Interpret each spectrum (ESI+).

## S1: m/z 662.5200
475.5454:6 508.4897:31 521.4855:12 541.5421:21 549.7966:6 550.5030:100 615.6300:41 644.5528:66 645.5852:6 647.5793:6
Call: Reads as inorganic or metal-containing ion. Eluted at 27.3 min.

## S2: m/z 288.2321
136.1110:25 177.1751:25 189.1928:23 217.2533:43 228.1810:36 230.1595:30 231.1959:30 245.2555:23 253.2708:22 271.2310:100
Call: Tentative composition C19H30NO+. A better scan would help confirm this. Eluted at 27.3 min.

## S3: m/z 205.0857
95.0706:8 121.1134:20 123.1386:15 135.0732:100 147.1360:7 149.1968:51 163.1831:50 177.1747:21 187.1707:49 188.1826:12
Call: Tentative composition C12H13O3+. A better scan would help confirm this. Some main peaks are unassigned, so the spectrum may be mixed. Eluted at 27.4 min.

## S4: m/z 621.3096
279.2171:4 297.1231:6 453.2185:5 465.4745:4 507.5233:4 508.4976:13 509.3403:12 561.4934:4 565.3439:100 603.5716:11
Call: Tentative composition C33H51O7P2+. A better scan would help confirm this. Some main peaks are unassigned, so the spectrum may be mixed. Eluted at 27.4 min.

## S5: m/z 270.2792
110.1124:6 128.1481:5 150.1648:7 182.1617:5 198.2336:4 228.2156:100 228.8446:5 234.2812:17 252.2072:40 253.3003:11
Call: Tentative composition C17H36NO+. A better scan would help confirm this. Some main peaks are unassigned, so the spectrum may be mixed. Eluted at 27.5 min.

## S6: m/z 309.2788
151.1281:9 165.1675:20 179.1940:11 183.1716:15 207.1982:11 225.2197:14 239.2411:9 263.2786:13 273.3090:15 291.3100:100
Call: The ion is C20H37O2+. A better scan would help confirm this. Some main peaks are unassigned, so the spectrum may be mixed. Eluted at 27.5 min.

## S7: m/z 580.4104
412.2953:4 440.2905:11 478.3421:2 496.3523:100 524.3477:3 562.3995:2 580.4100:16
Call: Tentative composition C35H54N3O4+. Eluted at 27.5 min.

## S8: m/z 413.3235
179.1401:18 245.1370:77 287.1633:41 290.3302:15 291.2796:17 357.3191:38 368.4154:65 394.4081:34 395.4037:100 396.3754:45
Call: The ion is C22H46NaO5+. This ion alone may not settle the call. Eluted at 27.5 min.

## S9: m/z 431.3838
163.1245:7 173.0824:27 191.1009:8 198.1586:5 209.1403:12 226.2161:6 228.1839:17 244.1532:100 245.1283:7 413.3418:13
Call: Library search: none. Ranked ion formulas (unconfirmed): C24H51N2O4+, score 0.13. Eluted at 27.6 min.

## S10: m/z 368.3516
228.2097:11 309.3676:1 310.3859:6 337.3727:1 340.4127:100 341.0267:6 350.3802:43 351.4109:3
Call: Tentative composition C23H46NO2+. Some main peaks are unassigned, so the spectrum may be mixed. Eluted at 27.6 min.

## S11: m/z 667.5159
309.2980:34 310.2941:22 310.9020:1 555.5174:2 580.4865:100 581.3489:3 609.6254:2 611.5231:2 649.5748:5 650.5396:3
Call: Reads as inorganic or metal-containing ion. A better scan would help confirm this. Eluted at 27.6 min.

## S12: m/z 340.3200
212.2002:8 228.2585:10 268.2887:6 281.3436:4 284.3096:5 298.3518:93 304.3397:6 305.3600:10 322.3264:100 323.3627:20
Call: Tentative composition C21H42NO2+. Some main peaks are unassigned, so the spectrum may be mixed. Eluted at 27.6 min.

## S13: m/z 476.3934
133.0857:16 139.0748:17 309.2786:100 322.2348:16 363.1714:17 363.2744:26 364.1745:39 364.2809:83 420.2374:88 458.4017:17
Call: C26H54NO6+; most likely C26H50O6 as [M+NH4]+. No structure assigned. Eluted at 27.9 min.

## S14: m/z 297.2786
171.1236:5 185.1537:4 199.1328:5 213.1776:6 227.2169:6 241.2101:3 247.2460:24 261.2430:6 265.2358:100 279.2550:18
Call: Tentative composition C19H37O2+. Some main peaks are unassigned, so the spectrum may be mixed. Eluted at 27.9 min.

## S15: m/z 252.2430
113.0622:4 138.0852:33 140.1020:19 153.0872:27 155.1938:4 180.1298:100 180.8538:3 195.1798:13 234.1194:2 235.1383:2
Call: The ion is C15H30N3+. A better scan would help confirm this. Some main peaks are unassigned, so the spectrum may be mixed. Eluted at 27.9 min.

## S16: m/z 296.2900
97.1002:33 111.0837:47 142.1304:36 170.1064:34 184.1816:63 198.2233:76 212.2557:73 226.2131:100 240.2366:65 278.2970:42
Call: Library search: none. No confident formula. Eluted at 27.9 min.

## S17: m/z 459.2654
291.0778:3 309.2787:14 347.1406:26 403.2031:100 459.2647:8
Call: Tentative composition C27H40O4P+. Eluted at 27.9 min.

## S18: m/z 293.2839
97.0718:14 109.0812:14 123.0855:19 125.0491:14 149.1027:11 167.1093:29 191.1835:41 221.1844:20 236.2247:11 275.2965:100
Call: The ion is C20H37O+. A better scan would help confirm this. Some main peaks are unassigned, so the spectrum may be mixed. Eluted at 28.0 min.

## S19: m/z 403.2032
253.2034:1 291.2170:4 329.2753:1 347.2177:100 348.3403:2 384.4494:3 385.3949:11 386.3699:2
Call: Tentative composition C23H32O4P+. A better scan would help confirm this. Some main peaks are unassigned, so the spectrum may be mixed. Eluted at 28.0 min.

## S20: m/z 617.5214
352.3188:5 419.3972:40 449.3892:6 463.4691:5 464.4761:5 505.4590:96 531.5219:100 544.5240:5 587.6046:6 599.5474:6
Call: Reads as inorganic or metal-containing ion. A better scan would help confirm this. Eluted at 28.1 min.

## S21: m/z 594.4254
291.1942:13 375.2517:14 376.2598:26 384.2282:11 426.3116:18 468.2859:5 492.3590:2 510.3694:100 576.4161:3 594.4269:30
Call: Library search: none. Ranked ion formulas (unconfirmed): C36H56N3O4+, score 0.41. Eluted at 28.1 min.

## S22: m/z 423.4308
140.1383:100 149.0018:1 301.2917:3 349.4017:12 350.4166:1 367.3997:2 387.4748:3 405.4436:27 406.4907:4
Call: Tentative composition C27H55N2O+. Some main peaks are unassigned, so the spectrum may be mixed. Eluted at 28.2 min.

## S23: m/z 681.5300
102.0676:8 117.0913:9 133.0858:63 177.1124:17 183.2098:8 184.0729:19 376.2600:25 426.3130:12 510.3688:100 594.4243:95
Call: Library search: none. Ranked ion formulas (unconfirmed): C37H75N2NaO5P+, score 0.17. Low-mass fragments fit 117.0913 C6H13O2+. Eluted at 28.3 min.

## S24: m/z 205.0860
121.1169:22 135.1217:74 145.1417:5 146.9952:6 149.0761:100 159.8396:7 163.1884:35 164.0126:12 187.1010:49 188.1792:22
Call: Tentative composition C12H13O3+. A better scan would help confirm this. Some main peaks are unassigned, so the spectrum may be mixed. Eluted at 28.4 min.

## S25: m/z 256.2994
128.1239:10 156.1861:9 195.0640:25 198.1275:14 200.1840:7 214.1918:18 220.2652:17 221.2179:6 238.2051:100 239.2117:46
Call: Tentative composition C17H38N+. Some main peaks are unassigned, so the spectrum may be mixed. Eluted at 28.5 min.

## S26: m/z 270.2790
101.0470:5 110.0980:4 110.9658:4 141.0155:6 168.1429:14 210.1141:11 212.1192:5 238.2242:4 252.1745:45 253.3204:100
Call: Tentative composition C17H36NO+. Some main peaks are unassigned, so the spectrum may be mixed. Eluted at 28.5 min.

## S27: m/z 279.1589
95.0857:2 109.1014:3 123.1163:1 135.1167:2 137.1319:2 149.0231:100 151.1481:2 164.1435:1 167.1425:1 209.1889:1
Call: [M+H]+ of C16H22O4; a weak lead is Dibutyl phthalate, CCCCOC(=O)c1ccccc1C(=O)OCCCC or something close to it. Class: Benzene and substituted derivatives. Eluted at 28.5 min.
Ranked candidates for C16H22O4 [M+H]+: Dibutyl phthalate, CCCCOC(=O)c1ccccc1C(=O)OCCCC 52% | Diisobutyl phthalate, CC(C)COC(=O)c1ccccc1C(=O)OCC(C)C 7% | MEHP, CCCCC(CC)COC(=O)c1ccccc1C(=O)O 5% | not listed 36%

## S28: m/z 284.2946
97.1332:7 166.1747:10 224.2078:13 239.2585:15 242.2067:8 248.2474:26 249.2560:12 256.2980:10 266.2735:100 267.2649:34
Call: Tentative composition C18H38NO+. Eluted at 28.6 min.

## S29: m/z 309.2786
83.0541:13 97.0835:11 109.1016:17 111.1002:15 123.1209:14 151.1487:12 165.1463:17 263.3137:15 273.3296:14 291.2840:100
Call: Tentative composition C20H37O2+. Some main peaks are unassigned, so the spectrum may be mixed. Eluted at 28.6 min.

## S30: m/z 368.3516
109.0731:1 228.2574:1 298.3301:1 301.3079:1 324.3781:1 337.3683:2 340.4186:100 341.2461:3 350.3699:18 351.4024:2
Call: Tentative composition C23H46NO2+. A better scan would help confirm this. Some main peaks are unassigned, so the spectrum may be mixed. Eluted at 28.6 min.

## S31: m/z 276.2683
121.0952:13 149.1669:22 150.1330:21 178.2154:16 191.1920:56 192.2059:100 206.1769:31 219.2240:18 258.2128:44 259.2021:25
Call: Tentative composition C19H34N+. Some main peaks are unassigned, so the spectrum may be mixed. Eluted at 28.6 min.

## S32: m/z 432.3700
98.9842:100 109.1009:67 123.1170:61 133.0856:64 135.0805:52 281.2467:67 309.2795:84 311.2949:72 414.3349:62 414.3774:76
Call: Tentative composition C24H50NO5+. A better scan would help confirm this. Eluted at 28.6 min.

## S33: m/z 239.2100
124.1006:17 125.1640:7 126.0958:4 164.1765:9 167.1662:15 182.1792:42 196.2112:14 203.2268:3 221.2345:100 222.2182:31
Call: The ion is C14H27N2O+. A better scan would help confirm this. Some main peaks are unassigned, so the spectrum may be mixed. Eluted at 28.7 min.

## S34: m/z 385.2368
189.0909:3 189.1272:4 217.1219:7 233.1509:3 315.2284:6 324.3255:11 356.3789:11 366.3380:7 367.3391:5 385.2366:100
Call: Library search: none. No confident formula. Eluted at 28.8 min.

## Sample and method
Source: Homo sapiens
Acquired on: LTQ Orbitrap Velos
Study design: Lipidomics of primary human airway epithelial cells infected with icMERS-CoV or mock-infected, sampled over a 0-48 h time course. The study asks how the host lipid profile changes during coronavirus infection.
Preparation in this study: MPLEx chloroform/methanol extraction of cell monolayers; lipid (organic) phase analysed by LC-MS/MS on an LTQ Orbitrap Velos, positive mode, HSS T3 column.
Time: 36 h
Material: primary human airway epithelial cells
Method: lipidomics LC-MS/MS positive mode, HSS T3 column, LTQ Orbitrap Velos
Treatment: mock infection
Study: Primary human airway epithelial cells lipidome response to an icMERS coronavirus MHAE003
